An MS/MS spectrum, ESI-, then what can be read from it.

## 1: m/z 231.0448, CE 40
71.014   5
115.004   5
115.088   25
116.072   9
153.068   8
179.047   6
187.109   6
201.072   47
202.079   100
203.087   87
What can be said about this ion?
Small ions: 153.068 C7H9N2O2-, 71.014 C3H3O2-. No formula scored well. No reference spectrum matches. The spectrum may be mixed. tR 5.1 min.

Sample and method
Acquired on: Thermo Orbitrap Exploris 120
Preparation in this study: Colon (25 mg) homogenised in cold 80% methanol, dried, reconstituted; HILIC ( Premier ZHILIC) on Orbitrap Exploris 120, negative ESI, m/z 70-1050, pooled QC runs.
Run type: pooled QC
Sample: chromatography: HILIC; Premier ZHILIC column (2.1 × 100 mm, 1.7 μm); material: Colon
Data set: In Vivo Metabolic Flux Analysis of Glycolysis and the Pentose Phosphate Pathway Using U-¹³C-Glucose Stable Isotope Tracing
